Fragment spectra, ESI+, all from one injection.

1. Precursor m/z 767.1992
intense, 50-100%: 317.0635 [C16H13O7+]
moderate, 10-50%: 127.0380 [C6H7O3+]	145.0489 [C6H9O4+]	271.0799 [C12H15O7+]	318.0659	767.1967 [C34H39O20+ (precursor)]
faint, 0-10%: 85.0286 [C4H5O2+]	97.0229	107.0457	128.0395	137.0602 [C8H9O2+]	141.0676	181.1205	187.0540	205.0675	207.0665 [C11H11O4+]	307.0976 [C19H15O4+]	359.0658	387.1429 [C21H23O7+]	407.0797	415.1156	433.1306	451.1384 [C25H23O8+]	463.1905	524.7018	764.2821	765.2916	765.3939
Interpretation: C34H39O20+; most likely C34H38O20 as [M+H]+. No structure assigned. Elutes at 199 s.
Chance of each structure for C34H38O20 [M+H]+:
11% COc1cc(-c2oc3cc(O)cc(O)c3c(=O)c2OC2OC(COC(=O)CC(C)(O)CC(=O)O)C(O)C(O)C2OC2OC(C)C(=O)C(O)C2O)ccc1O (in silico)
89% other

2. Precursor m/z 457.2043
intense, 50-100%: 191.1413 [C13H19O+]
moderate, 10-50%: 177.0552 [C10H9O3+]	192.1424
faint, 0-10%: 119.0865	121.0943	147.1097	149.0966	163.1445	192.1059	195.0995	209.1508	325.1229	454.6999	455.0921	455.1678	457.2054 [C22H33O10+ (precursor)]
Interpretation: C22H33O10+; most likely C22H32O10 as [M+H]+. No structure assigned. A better scan would help confirm this. Elutes at 198 s.
Chance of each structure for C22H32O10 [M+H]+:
12% CC1=CC(=O)CC(C)(C)C1C=CC(C)OC1OC(COC(=O)CC(=O)O)C(O)C(O)C1O (in silico)
88% other

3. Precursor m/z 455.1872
intense, 50-100%: 369.1501 [C16H26NaO8+ (C4H6O2 lost)]	455.1870 [C20H32NaO10+ (precursor)]
moderate, 10-50%: 209.1514 [C11H22NaO2+]	370.1548
faint, 0-10%: 127.0396 [C6H7O3+]	133.1008 [C10H13+]	134.1034	137.0847	139.0385 [C7H7O3+]	151.1230	165.1250 [C9H18NaO+]	166.1306	172.0259	179.0728	191.1396 [C11H20NaO+]	207.1329	226.0804	241.0738	253.0995	261.1083	273.1452 [C15H22NaO3+]	351.1399 [C16H24NaO7+]	369.1007	376.0846	414.1431	437.1835	453.2492
Interpretation: C20H32NaO10+; most likely C20H32O10 as [M+Na]+. No structure assigned. Elutes at 188 s.

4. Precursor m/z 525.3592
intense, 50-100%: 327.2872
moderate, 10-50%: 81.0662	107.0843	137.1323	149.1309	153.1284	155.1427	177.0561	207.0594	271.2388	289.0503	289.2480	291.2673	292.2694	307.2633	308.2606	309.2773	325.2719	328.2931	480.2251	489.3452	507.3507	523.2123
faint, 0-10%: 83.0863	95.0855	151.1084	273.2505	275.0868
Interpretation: C26H53O10+; most likely C26H52O10 as [M+H]+. No structure assigned. Elutes at 201 s.

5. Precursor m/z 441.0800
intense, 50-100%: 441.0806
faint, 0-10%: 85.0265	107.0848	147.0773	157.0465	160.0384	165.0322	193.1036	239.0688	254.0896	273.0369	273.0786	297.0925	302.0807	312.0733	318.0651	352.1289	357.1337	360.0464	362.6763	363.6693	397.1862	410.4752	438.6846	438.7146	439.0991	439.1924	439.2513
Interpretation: The ion is C20H18NaO10+. This ion alone may not settle the call. Elutes at 194 s.

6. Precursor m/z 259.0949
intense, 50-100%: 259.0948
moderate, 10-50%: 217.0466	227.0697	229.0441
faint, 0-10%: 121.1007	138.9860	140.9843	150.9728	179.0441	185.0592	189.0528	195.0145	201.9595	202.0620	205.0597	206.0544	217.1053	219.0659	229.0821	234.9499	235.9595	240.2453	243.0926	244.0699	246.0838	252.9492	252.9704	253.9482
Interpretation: The ion is C15H15O4+. A better scan would help confirm this. Elutes at 190 s.

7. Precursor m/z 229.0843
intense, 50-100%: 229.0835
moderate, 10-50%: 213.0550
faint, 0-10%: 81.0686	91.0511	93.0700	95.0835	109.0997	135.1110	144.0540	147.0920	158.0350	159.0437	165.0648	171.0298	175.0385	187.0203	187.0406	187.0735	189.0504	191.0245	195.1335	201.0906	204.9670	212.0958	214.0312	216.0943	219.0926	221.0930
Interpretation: The ion is C14H13O3+. A better scan would help confirm this. Elutes at 184 s.

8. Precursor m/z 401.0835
intense, 50-100%: 105.0330 [C7H5O+]
moderate, 10-50%: 95.0494 [C6H7O+]	177.0907	185.1829	269.0902	269.1257	280.0568	322.1143	380.1040	399.1598	401.0805
faint, 0-10%: 93.0674	95.0830	125.0188	145.0623	167.0616	169.0495 [C8H9O4+]	194.0947	210.9865	221.0652	238.1440	253.1287	253.1980	331.0504	339.0980	360.1219	367.0110	393.1040
Interpretation: Tentative composition C20H17O9+. This ion alone may not settle the call. Elutes at 193 s.

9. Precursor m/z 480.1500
intense, 50-100%: 318.0949 [C16H16NO6+]	480.1510 [C22H26NO11+ (precursor)]
moderate, 10-50%: 121.1001 [C9H13+]	177.1604	257.0693	285.0591 [C12H13O8+]	303.0723 [C12H15O9+]	319.0995
faint, 0-10%: 85.0270 [C4H5O2+]	105.0308	127.0436	145.0258	145.0508	160.0110	177.0648	193.1563	195.1751	211.1660	231.0463	251.0719	289.0606	302.0572	304.0887 [C8H18NO11+]	315.1379	357.1098	430.1060	461.2436	477.7207
Interpretation: C22H26NO11+; most likely C22H25NO11 as [M+H]+. No structure assigned. A better scan would help confirm this. Elutes at 195 s.

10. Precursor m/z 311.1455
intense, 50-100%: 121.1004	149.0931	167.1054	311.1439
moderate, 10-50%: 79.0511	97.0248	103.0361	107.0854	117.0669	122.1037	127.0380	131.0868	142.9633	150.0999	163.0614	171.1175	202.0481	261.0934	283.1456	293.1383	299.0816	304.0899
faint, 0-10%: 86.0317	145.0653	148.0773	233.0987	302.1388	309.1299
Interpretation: Losses from the precursor: C6H10O5 to 149.0931. Small ions: 171.1175 C13H15+, 107.0854 C8H11+. Elutes at 186 s.

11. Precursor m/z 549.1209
intense, 50-100%: 301.0706 [C16H13O6+]
moderate, 10-50%: 207.0664 [C11H11O4+]	286.0441	302.0719	303.0800	304.0849	547.3376	549.1196 [C25H25O14+ (precursor)]
faint, 0-10%: 121.0634 [C8H9O+]	137.1042	175.0391	182.1104	258.0509	287.0427	301.0249	303.2209	367.2830	369.1241	463.1314	526.6536	526.9880	546.3313	546.7077	547.2191
Interpretation: C25H25O14+; most likely C25H24O14 as [M+H]+. No structure assigned. A better scan would help confirm this. Elutes at 198 s.
Chance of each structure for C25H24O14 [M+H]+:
30% COc1c(OC2OC(COC(=O)CC(=O)O)C(O)C(O)C2O)cc2occ(-c3ccc(O)cc3)c(=O)c2c1O
11% COc1c(OC2OC(COC(=O)CC(=O)O)C(O)C(O)C2O)cc2oc(-c3ccc(O)cc3)cc(=O)c2c1O
6% Chrysoeriol 7-O-(6''-malonyl-glucoside), COc1cc(-c2cc(=O)c3c(O)cc(OC4OC(COC(=O)CC(=O)O)C(O)C(O)C4O)cc3o2)ccc1O
53% other

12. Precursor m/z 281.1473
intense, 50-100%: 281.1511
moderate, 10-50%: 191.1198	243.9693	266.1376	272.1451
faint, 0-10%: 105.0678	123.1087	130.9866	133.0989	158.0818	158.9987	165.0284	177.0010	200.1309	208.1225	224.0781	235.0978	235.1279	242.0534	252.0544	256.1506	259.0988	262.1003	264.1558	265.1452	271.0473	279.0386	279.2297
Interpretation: Tentative composition C14H21N2O4+. This spectrum alone may not be enough to confirm it. Elutes at 203 s.

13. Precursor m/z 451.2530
intense, 50-100%: 271.1882 [C15H27O4+]
moderate, 10-50%: 161.1306	272.1938
faint, 0-10%: 83.0830	99.0743	127.0398 [C6H7O3+]	135.0954	145.0448	151.0791	159.0372	175.0363	177.0523	179.1413 [C12H19O+]	197.1551	207.0643 [C11H11O4+]	207.1335	243.0570	271.1260	272.1348	280.0266	289.1440	311.0138	311.1440	372.1209	388.8950	416.1315	433.2431 [C21H37O9+ (H2O lost)]	434.2393
Interpretation: Tentative composition C21H39O10+. A better scan would help confirm this. Elutes at 200 s.
Chance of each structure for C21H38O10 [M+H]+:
14% Atractyloside B, CC(C)(OC1OC(CO)C(O)C(O)C1O)C1CCC(O)(CO)C2CC(O)C(C)(O)C2C1
86% other

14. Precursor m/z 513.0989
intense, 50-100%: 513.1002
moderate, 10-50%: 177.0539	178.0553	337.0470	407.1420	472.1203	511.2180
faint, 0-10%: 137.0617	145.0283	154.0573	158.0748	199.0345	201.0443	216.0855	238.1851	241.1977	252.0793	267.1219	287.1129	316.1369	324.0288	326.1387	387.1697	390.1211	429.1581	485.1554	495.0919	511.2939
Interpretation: Tentative composition C23H22NaO12+. A better scan would help confirm this. Elutes at 199 s.

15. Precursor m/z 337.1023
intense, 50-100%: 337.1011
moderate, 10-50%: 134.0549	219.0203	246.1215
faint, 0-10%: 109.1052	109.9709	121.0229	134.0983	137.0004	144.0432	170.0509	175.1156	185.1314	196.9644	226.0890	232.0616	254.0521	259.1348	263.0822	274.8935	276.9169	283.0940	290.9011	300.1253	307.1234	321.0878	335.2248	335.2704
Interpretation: Tentative composition C18H18NaO5+. This ion alone may not settle the call. Elutes at 190 s.

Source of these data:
Organism or sample type: Citrus sinensis
Mass spectrometer: maXis 4G
Preparation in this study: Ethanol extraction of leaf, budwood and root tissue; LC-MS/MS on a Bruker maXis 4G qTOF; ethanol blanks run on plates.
Disease rating: 3
Setting: orchard grove
Extract: ethanol
Genotype: rootstock Cleopatra Mandarin
Strain: Temple scion
Material: Budwood
Dataset: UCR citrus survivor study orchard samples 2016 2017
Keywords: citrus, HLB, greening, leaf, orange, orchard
